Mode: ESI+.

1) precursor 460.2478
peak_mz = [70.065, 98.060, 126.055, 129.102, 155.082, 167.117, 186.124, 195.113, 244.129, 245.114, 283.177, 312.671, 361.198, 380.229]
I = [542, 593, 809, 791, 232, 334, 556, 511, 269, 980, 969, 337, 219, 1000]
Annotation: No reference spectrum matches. No confident formula. Low-mass fragments fit 70.065 C4H8N+. Commonly read as 70.065 (proline immonium), though other structures fit. RT = 2.4 min

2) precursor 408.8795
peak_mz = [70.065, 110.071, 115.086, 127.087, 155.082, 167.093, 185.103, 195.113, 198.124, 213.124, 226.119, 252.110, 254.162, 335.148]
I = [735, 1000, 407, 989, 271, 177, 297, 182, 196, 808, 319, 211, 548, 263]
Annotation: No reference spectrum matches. No confident formula. Low-mass fragments fit 115.086 C5H11N2O+, 70.065 C4H8N+. Commonly read as 70.065 (proline immonium), though other structures fit. RT = 2.4 min

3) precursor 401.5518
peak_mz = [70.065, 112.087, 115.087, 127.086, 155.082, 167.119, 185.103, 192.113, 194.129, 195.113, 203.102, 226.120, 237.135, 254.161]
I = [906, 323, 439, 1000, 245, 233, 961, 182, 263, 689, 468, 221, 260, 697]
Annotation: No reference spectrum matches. No confident formula. Low-mass fragments fit 167.119 C9H15N2O+, 115.087 C5H11N2O+, 70.065 C4H8N+. Commonly read as 70.065 (proline immonium), though other structures fit. RT = 2.5 min

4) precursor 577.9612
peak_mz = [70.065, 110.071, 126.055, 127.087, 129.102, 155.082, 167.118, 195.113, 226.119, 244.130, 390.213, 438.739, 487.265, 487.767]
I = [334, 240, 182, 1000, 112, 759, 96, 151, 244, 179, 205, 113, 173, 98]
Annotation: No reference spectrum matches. No confident formula. Low-mass fragments fit 167.118 C9H15N2O+, 70.065 C4H8N+. Commonly read as 70.065 (proline immonium), though other structures fit. RT = 2.5 min

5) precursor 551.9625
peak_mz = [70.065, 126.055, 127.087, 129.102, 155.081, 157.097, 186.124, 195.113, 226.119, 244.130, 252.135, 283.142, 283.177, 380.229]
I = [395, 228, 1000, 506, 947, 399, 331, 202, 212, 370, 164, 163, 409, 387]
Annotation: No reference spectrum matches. No confident formula. Low-mass fragments fit 70.065 C4H8N+. Commonly read as 70.065 (proline immonium), though other structures fit. RT = 2.5 min

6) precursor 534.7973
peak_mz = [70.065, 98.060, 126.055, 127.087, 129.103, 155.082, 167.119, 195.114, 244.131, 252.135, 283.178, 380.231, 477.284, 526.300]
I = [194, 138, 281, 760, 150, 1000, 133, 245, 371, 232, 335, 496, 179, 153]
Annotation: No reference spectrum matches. No confident formula. Low-mass fragments fit 167.119 C9H15N2O+, 127.087 C6H11N2O+, 126.055 C6H8NO2+, 70.065 C4H8N+. Commonly read as 70.065 (proline immonium), though other structures fit. RT = 2.5 min

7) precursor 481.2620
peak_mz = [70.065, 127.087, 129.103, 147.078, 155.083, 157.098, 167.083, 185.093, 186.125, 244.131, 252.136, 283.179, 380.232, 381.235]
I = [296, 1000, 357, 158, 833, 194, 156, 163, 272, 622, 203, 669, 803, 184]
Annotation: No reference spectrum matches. No confident formula. Low-mass fragments fit 129.103 C6H13N2O+, 127.087 C6H11N2O+, 70.065 C4H8N+. Commonly read as 70.065 (proline immonium), though other structures fit. RT = 2.5 min

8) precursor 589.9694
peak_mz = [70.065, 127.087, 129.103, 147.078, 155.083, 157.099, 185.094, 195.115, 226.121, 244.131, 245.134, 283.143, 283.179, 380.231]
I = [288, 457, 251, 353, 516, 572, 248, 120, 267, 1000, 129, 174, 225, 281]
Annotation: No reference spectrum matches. No confident formula. Low-mass fragments fit 129.103 C6H13N2O+, 127.087 C6H11N2O+, 70.065 C4H8N+. Commonly read as 70.065 (proline immonium), though other structures fit. RT = 2.6 min

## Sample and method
Organism or sample type: Homo sapiens
Acquired on: maXis
Preparation in this study: Saliva extracted with standard methanol extraction; C18 reversed-phase UHPLC, Bruker maXis Impact, positive mode LC-MS/MS, 12 min gradient.
Study design: Saliva from ten healthy volunteers was collected at nine time points over a day, with some time points taken before and after tooth brushing. The study profiles saliva metabolite variation over time and with brushing.
This injection: material: saliva; time: time point 5; extract: methanol
Study: SEED - Saliva Metabolomics
Keywords: SEED, Saliva
Repository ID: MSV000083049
